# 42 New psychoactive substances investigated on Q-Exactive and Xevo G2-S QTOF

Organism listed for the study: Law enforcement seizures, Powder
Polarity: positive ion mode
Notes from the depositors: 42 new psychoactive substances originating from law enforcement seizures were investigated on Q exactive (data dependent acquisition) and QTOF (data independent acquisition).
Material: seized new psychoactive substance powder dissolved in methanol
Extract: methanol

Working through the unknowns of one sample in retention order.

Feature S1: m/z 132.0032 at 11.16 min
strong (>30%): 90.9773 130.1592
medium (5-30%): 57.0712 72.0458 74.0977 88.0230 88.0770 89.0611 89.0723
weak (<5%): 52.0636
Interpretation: Not annotated.

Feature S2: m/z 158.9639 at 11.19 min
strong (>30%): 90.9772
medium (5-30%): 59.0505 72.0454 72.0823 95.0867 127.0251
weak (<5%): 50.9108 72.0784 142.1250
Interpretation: No confident match or formula.

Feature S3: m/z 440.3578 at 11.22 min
strong (>30%): 89.0604 [C4H9O2+] 133.0879 [C6H13O3+] 239.1488 [C10H23O6+] 281.1060
medium (5-30%): 55.0191 [C3H3O+] 64.9247 92.1170 145.1602 [C9H21O+] 277.0776 316.6808
Interpretation: Best ion formula, uncertain: C22H50NO7+. This spectrum alone may not be enough to confirm it. Estimated probability 0.69.
Chance of each structure for C22H46O7 [M+NH4]+: CCCCCCCCCCOCCOCCOCCOCCOCCOCCO (0.30); CC(C)CCCCCCCOCCOCCOCCOCCOCCOCCO (0.03); other (0.67)

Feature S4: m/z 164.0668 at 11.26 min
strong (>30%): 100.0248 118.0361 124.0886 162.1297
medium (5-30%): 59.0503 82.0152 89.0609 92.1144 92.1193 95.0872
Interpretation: Unknown.

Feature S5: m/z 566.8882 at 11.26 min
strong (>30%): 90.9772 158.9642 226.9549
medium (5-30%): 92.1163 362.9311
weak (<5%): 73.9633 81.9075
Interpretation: Reads as inorganic or metal-containing ion. Estimated probability 0.80.

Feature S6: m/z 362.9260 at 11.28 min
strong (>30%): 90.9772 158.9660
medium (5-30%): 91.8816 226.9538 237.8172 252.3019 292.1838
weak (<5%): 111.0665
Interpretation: Reads as inorganic or metal-containing ion. Estimated probability 0.80.

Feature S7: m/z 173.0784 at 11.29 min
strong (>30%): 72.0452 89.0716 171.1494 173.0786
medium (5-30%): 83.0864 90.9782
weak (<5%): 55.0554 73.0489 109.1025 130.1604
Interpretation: Ion formula C6H14NaO4+; adduct and structure open. Another ion of the same compound would help confirm this. Some main peaks are unassigned, so the spectrum may be mixed.

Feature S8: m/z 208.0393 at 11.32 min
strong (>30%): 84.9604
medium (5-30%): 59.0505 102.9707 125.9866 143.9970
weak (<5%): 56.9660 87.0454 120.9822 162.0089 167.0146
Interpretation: Reads as calcium adduct ion (CaC7H10N3O2+). Estimated probability 0.80.

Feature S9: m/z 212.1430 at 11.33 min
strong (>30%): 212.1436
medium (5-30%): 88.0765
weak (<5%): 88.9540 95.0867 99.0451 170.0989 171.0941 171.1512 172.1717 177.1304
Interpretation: Best ion formula, uncertain: C13H19NNa+. Another ion of the same compound would help confirm this.

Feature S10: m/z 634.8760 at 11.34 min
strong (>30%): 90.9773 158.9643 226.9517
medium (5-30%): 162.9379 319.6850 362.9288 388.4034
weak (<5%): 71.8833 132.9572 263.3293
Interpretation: Reads as inorganic or metal-containing ion. Estimated probability 0.80.

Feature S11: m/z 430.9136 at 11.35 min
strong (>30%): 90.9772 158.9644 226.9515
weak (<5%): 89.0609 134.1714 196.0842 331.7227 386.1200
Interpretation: Reads as inorganic or metal-containing ion. Estimated probability 0.80.

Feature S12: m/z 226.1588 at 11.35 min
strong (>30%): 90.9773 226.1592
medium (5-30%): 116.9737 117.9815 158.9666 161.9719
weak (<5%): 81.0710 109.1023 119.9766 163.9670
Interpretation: Best ion formula, uncertain: C16H20N+. Another ion of the same compound would help confirm this. Some main peaks are unassigned, so the spectrum may be mixed.

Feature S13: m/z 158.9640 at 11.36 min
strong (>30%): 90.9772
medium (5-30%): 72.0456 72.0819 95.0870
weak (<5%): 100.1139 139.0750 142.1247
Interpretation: Unassigned.

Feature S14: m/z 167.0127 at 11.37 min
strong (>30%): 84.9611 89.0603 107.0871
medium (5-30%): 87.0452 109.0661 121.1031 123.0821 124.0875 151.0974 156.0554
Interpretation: Reads as calcium adduct ion (CaC5H7N2O2+). A better scan would help confirm this. Estimated probability 0.86.

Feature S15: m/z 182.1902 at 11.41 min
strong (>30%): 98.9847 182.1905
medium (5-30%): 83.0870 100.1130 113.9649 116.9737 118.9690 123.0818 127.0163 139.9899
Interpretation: Ion formula C12H24N+; adduct and structure open. Some main peaks are unassigned, so the spectrum may be mixed.

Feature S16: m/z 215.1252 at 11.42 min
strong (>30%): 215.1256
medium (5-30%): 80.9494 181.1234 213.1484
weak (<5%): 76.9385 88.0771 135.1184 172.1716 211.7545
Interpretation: No annotation.

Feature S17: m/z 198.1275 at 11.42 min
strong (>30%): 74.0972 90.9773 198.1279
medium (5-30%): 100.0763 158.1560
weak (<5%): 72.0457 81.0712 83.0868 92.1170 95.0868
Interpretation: Low-mass fragments fit 74.0972 C4H12N+.

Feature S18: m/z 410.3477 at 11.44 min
strong (>30%): 89.0604 133.0878 195.1230 [C8H19O5+]
medium (5-30%): 93.0456 107.0716 [C4H11O3+] 177.1131 196.1280 347.3258 388.2638 393.3247 [C21H45O6+]
Interpretation: C21H48NO6+; most likely C21H44O6 as [M+NH4]+. No structure assigned. Estimated probability 0.83.

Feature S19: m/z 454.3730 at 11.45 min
strong (>30%): 89.0604 [C4H9O2+] 133.0861 [C6H13O3+] 239.1493 [C10H23O6+]
medium (5-30%): 69.0710 [C5H9+] 151.0258 [C4H7O6+] 169.0366 220.0365 240.1570 393.4348 413.2715
Interpretation: C23H52NO7+; most likely C23H48O7 as [M+NH4]+. No structure assigned. Estimated probability 0.77.

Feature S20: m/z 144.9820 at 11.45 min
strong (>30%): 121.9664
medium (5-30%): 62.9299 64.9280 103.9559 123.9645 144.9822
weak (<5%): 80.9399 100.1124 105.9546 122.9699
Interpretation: Reads as inorganic or metal-containing ion. Estimated probability 0.80.

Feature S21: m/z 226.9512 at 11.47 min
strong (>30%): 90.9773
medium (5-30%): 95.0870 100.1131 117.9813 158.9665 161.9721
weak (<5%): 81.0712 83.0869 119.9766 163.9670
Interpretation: Reads as inorganic or metal-containing ion. Estimated probability 0.80.

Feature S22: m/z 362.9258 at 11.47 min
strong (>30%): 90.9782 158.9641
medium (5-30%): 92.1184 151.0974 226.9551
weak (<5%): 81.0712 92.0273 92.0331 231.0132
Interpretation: Reads as inorganic or metal-containing ion. Estimated probability 0.80.

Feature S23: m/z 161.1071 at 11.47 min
strong (>30%): 161.1073 [C10H13N2+ precursor]
weak (<5%): 72.0822 [C4H10N+] 90.9778 124.8530 146.0856
Interpretation: C10H13N2+; most likely C10H12N2 as [M+H]+. No structure assigned. Estimated probability 0.88.
Chance of each structure: 1,2,3-trimethylpyrrolo[1,2-a]pyrazin-2-ium, Cc1cn2cccc2c(C)[n+]1C as [M]+ (0.09); 2,5,6-Trimethylbenzimidazole, Cc1nc2cc(C)c(C)cc2[nH]1 as [M+H]+ (0.05); 4,5,6-trimethyl-2H-benzimidazole, Cc1cc2c(c(C)c1C)=NCN=2 as [M+H]+ (0.04); other (0.82)

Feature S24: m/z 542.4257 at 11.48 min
strong (>30%): 89.0603 [C4H9O2+] 133.0860 [C6H13O3+] 327.2023 [C14H31O8+]
medium (5-30%): 68.9304 69.0712 [C5H9+] 177.1136 [C8H17O4+] 223.2128 421.8949 504.7158
Interpretation: C27H60NO9+; most likely C27H56O9 as [M+NH4]+. No structure assigned. Estimated probability 0.81.
Chance of each structure for C27H56O9 [M+NH4]+: CCCCCCCCCCCOCCOCCOCCOCCOCCOCCOCCOCCO (0.13); other (0.87)

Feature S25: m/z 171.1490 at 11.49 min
strong (>30%): 72.0451 [C3H6NO+] 89.0715 [C3H9N2O+] 171.1492 [C9H19N2O+ precursor]
medium (5-30%): 55.0556 [C4H7+] 83.0862 [C6H11+ from *C1CCCCC1]
weak (<5%): 90.0757 90.9779 92.1166 93.0585 125.0967 [C8H13O+]
Interpretation: [M+H]+ of C9H18N2O, probably 3-Cyclohexyl-1,1-dimethylurea, CN(C)C(=O)NC1CCCCC1. Estimated probability 0.71.
Chance of each structure for C9H18N2O [M+H]+: 3-Cyclohexyl-1,1-dimethylurea, CN(C)C(=O)NC1CCCCC1 (0.71); other (0.29)

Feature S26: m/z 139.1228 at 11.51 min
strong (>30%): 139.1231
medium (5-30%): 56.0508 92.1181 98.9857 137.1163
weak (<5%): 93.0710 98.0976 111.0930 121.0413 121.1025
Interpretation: Ion formula C8H15N2+; adduct and structure open.

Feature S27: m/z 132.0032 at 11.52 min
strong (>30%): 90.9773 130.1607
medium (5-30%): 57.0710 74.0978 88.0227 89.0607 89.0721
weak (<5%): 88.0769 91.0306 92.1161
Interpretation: Unknown.

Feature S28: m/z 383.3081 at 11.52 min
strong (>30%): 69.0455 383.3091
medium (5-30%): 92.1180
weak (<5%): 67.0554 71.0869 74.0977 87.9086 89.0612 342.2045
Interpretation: Low-mass fragments fit 89.0612 C4H9O2+, 74.0977 C4H12N+, 71.0869 C5H11+, 69.0455 C3H5N2+, 67.0554 C5H7+.

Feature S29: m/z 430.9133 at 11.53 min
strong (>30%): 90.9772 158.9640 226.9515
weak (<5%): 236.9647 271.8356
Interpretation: Reads as inorganic or metal-containing ion. Estimated probability 0.80.

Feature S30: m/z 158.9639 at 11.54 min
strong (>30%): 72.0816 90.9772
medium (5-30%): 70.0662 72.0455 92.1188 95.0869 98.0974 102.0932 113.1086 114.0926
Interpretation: No confident match or formula.

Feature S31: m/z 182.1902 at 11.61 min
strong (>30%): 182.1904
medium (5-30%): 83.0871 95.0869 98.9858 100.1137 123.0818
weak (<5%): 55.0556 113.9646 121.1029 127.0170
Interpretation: Ion formula C12H24N+; adduct and structure open.

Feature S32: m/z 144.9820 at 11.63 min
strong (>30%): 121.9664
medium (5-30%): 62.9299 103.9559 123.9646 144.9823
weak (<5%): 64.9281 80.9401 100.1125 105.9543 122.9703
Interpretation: Reads as inorganic or metal-containing ion. Estimated probability 0.80.

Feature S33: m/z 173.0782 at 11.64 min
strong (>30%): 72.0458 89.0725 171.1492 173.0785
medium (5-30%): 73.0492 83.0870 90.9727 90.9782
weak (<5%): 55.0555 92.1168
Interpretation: Best ion formula, uncertain: C6H14NaO4+. Another ion of the same compound would help confirm this. Some main peaks are unassigned, so the spectrum may be mixed.

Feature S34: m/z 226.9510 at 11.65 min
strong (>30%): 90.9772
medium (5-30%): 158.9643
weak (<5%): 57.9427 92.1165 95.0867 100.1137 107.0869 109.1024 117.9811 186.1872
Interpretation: Reads as salt cluster ion (C3H3O6Na4+). A better scan would help confirm this. Estimated probability 0.95.
